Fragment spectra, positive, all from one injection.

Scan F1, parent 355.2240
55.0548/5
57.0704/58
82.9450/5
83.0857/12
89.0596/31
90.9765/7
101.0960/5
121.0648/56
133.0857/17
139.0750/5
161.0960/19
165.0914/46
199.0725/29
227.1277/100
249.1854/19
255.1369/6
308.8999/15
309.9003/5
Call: Ranked ion formulas (unconfirmed): C18H31N2O5+ (87% of fragment height). Fragments with one fitting formula: 89.0596 C4H9O2+, 83.0857 C6H11+, 57.0704 C4H9+, 55.0548 C4H7+. RT = 315 s

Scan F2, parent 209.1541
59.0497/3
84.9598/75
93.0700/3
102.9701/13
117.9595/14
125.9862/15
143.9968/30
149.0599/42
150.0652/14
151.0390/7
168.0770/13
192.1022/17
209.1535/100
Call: Tentative composition C13H21O2+. The call may need more than this one scan. Some main peaks are unassigned, so the spectrum may be mixed. RT = 311 s

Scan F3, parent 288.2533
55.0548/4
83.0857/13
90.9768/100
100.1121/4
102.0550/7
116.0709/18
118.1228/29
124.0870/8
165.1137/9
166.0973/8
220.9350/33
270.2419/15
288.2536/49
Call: Ion C16H34NO3+, likely [M+H]+ of C16H33NO3; structure open. Some main peaks are unassigned, so the spectrum may be mixed. RT = 269 s

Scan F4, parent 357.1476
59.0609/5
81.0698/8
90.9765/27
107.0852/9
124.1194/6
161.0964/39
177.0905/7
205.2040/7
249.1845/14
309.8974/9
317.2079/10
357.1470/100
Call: Fragments with one fitting formula: 107.0852 C8H11+, 81.0698 C6H9+, 59.0609 C2H7N2+. RT = 310 s

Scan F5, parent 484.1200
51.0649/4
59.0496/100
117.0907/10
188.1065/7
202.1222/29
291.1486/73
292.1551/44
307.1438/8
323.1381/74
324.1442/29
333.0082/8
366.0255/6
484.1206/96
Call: Ranked ion formulas (unconfirmed): C22H23NNaO10+ (92% of fragment height). Fragments with one fitting formula: 59.0496 C3H7O+. RT = 242 s

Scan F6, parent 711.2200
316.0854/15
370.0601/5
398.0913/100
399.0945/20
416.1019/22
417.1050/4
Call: Ranked ion formulas (unconfirmed): C26H39N4O19+ (100% of fragment height). RT = 282 s

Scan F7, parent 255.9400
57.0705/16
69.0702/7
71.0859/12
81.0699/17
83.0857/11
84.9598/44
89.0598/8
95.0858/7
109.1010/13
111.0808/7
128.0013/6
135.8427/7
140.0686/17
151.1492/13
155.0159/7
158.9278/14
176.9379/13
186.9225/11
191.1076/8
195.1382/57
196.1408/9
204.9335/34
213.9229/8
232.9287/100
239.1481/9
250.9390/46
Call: Likely inorganic or metal-containing ion. RT = 270 s

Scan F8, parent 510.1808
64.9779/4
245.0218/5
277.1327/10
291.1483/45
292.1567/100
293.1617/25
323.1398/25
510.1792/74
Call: Ranked ion formulas (unconfirmed): C31H29NO4P+ (100% of fragment height). If right, neutral C31H28NO4P, [M+H]+. RT = 267 s

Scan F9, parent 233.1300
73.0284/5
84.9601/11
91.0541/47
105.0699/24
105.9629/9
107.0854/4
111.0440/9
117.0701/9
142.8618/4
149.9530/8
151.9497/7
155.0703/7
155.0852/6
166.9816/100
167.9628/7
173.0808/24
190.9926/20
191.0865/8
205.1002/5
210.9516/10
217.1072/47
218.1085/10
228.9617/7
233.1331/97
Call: Fragments with one fitting formula: 155.0852 C12H11+, 117.0701 C9H9+, 105.0699 C8H9+, 91.0541 C7H7+. RT = 236 s

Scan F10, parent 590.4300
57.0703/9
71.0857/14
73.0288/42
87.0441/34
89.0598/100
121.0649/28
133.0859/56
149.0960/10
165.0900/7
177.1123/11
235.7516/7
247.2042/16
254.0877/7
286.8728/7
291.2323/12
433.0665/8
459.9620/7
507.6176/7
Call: [M+NH4]+ of C31H56O9; best candidate, uncertain: CCCCCCCCCc1ccc(OCCOCCOCCOCCOCCOCCOCCOCCO)cc1. Class: Phenol ethers. A better scan would help confirm this. RT = 324 s.
Peaks:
m/z 57.0703 C4H9+
m/z 71.0857 C5H11+
m/z 73.0288 C3H5O2+
m/z 87.0441 C4H7O2+
m/z 121.0649 C8H9O+
m/z 149.0960 C10H13O+
m/z 165.0900 C10H13O2+
m/z 247.2042 C17H27O+
m/z 254.0877 C8H16NO8+
m/z 291.2323 C19H31O2+
Chance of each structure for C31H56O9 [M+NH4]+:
CCCCCCCCCc1ccc(OCCOCCOCCOCCOCCOCCOCCOCCO)cc1 53%
other 47%

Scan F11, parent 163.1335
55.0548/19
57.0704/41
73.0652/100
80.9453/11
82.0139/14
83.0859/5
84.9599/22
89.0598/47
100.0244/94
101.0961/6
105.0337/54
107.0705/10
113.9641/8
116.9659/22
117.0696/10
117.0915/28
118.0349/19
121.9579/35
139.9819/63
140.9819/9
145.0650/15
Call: [M+H]+ of C8H18O3; best candidate, uncertain: Diethylene glycol diethyl ether, CCOCCOCCOCC. RT = 273 s

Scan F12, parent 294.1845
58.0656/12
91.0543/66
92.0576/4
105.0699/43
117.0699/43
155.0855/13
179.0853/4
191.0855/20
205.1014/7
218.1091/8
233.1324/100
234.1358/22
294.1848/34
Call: Likely Amitriptylinoxide, C[N+](C)([O-])CCC=C1c2ccccc2CCc2ccccc21 (C20H23NO, [M+H]+). Class: Dibenzocycloheptenes. RT = 233 s.
Peaks:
m/z 58.0656 C3H8N+ dimethyliminium
m/z 91.0543 C7H7+ benzyl/tropylium
m/z 105.0699 C8H9+
m/z 117.0699 C9H9+
m/z 155.0855 C12H11+
m/z 179.0853 C14H11+
m/z 191.0855 C15H11+
m/z 205.1014 C16H13+ (*C=C1c2ccccc2CCc2ccccc21)
m/z 233.1324 C18H17+ (*CCC=C1c2ccccc2CCc2ccccc21)
m/z 294.1848 C20H24NO+ (precursor)
Chance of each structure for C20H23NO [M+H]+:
Amitriptylinoxide, C[N+](C)([O-])CCC=C1c2ccccc2CCc2ccccc21 83%
other 17%

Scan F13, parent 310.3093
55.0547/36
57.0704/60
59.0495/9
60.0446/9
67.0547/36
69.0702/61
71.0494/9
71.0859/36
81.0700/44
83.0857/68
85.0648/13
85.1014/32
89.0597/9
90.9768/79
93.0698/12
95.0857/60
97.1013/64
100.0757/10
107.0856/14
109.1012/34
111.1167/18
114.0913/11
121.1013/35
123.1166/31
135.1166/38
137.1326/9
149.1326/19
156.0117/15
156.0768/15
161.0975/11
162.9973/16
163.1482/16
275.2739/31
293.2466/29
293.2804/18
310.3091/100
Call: The ion is C20H40NO+. RT = 325 s.
Peaks:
m/z 55.0547 C4H7+
m/z 57.0704 C4H9+
m/z 59.0495 C3H7O+
m/z 60.0446 C2H6NO+
m/z 67.0547 C5H7+
m/z 69.0702 C5H9+
m/z 71.0494 C4H7O+
m/z 71.0859 C5H11+
m/z 81.0700 C6H9+
m/z 83.0857 C6H11+
m/z 85.0648 C5H9O+
m/z 85.1014 C6H13+
m/z 93.0698 C7H9+
m/z 95.0857 C7H11+
m/z 97.1013 C7H13+
m/z 100.0757 C5H10NO+
m/z 107.0856 C8H11+
m/z 109.1012 C8H13+
m/z 111.1167 C8H15+
m/z 114.0913 C6H12NO+
m/z 121.1013 C9H13+
m/z 123.1166 C9H15+
m/z 135.1166 C10H15+
m/z 137.1326 C10H17+
m/z 149.1326 C11H17+
m/z 163.1482 C12H19+
m/z 275.2739 C20H35+ (loss of H2O + NH3)
m/z 310.3091 C20H40NO+ (precursor)

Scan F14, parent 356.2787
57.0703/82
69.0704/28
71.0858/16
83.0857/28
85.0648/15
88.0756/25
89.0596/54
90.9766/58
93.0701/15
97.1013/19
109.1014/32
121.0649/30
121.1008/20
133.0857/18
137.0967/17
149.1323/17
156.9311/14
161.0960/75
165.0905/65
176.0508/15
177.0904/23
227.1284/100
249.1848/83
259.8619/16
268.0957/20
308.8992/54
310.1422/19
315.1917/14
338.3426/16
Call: Tentative composition C20H38NO4+. RT = 317 s.
Peaks:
m/z 57.0703 C4H9+
m/z 69.0704 C5H9+
m/z 71.0858 C5H11+
m/z 83.0857 C6H11+
m/z 85.0648 C5H9O+
m/z 93.0701 C7H9+
m/z 97.1013 C7H13+
m/z 109.1014 C8H13+
m/z 121.0649 C8H9O+
m/z 121.1008 C9H13+
m/z 137.0967 C9H13O+
m/z 149.1323 C11H17+
m/z 161.0960 C11H13O+
m/z 165.0905 C10H13O2+
m/z 177.0904 C11H13O2+
m/z 227.1284 C12H19O4+

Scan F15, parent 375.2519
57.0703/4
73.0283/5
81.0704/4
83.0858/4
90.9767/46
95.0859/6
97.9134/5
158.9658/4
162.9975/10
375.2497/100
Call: Tentative composition C23H35O4+. A better scan would help confirm this. RT = 326 s

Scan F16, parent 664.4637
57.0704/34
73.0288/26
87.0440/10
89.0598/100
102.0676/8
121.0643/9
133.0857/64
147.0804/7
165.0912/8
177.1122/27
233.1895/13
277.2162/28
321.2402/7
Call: [M+NH4]+ of C34H62O11; best candidate, uncertain: Oxtoxynol-10, CC(C)(C)CC(C)(C)c1ccc(OCCOCCOCCOCCOCCOCCOCCOCCOCCOCCO)cc1. Class: Benzene and substituted derivatives. RT = 315 s.
Peaks:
m/z 57.0704 C4H9+
m/z 73.0288 C3H5O2+
m/z 87.0440 C4H7O2+
m/z 89.0598 C4H9O2+
m/z 121.0643 C8H9O+
m/z 133.0857 C6H13O3+
m/z 147.0804 C10H11O+
m/z 165.0912 C10H13O2+
m/z 177.1122 C8H17O4+
m/z 233.1895 C16H25O+
m/z 277.2162 C18H29O2+
m/z 321.2402 C20H33O3+
Chance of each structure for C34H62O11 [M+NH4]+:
Oxtoxynol-10, CC(C)(C)CC(C)(C)c1ccc(OCCOCCOCCOCCOCCOCCOCCOCCOCCOCCO)cc1 53%
CCCCCCCCc1ccc(OCCOCCOCCOCCOCCOCCOCCOCCOCCOCCO)cc1 8%
other 39%

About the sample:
Mass spectrometer: Q Exactive
Preparation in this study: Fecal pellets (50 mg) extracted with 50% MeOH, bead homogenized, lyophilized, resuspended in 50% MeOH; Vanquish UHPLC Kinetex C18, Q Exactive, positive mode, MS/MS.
Run type: standard
Material: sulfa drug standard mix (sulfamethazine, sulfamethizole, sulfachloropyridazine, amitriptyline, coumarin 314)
Project: ONR RatStudy
